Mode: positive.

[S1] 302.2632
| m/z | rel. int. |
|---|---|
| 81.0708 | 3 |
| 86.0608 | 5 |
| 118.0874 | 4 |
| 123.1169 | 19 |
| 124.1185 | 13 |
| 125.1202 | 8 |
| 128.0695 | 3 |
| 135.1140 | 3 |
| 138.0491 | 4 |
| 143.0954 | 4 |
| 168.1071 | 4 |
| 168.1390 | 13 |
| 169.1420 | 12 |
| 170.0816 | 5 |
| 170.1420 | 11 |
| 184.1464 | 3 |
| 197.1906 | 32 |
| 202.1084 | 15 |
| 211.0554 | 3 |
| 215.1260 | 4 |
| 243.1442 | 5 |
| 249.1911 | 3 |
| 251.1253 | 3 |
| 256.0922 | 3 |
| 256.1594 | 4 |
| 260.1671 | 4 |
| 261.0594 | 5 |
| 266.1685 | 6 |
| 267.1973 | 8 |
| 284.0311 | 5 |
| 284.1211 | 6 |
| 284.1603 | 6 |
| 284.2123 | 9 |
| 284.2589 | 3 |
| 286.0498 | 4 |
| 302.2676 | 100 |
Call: Fragments with one fitting formula: 86.0608 C4H8NO+, 81.0708 C6H9+. No formula scored well. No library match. It comes off at 16.5 min.

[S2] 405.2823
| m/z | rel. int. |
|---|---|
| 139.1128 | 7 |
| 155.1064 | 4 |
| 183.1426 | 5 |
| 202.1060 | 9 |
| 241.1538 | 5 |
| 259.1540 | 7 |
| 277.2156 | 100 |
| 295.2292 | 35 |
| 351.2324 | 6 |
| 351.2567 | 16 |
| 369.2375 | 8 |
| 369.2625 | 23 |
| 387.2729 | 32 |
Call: Tentatively the lipid MG 18:1;O3 (C21H40O7, [M+H]+). (p = 0.54). It comes off at 16.6 min.
Peak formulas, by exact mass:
  m/z 387.2729 C21H39O6+
  m/z 369.2625 C21H37O5+
  m/z 351.2567 C21H35O4+
  m/z 295.2292 C18H31O3+
  m/z 277.2156 C18H29O2+
  m/z 259.1540 C13H23O5+
  m/z 155.1064 C9H15O2+
  m/z 139.1128 C9H15O+

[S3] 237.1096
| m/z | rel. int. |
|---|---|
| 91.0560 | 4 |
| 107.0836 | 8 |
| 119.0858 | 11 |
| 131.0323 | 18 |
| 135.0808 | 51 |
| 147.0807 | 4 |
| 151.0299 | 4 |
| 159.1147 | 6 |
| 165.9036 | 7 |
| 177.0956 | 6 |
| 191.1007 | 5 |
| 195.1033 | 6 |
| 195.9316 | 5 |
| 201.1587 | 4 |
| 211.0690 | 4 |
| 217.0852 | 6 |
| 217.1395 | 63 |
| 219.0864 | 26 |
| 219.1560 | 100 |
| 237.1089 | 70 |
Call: Best ion formula, uncertain: C13H17O4+. The call may need more than this one scan. It comes off at 16.6 min.

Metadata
Mass spectrometer: TripleTOF 5600
Preparation in this study: Cell-free supernatant lyophilized, extracted with cold acetone, resuspended in water:acetonitrile 95:5. Phenyl-Hexyl nanoLC, TripleTOF 5600+ ESI positive, data-dependent acquisition.
Sample: run type: medium control; method: TripleTOF 5600+ positive, Phenyl-Hexyl nanoLC; material: culture medium; treatment: 1 M NaCl (optimal)
Dataset: Untargeted Metabolomics of cell-free extracts from Aspergillus sydowii grown under low- and high-salt conditions
Repository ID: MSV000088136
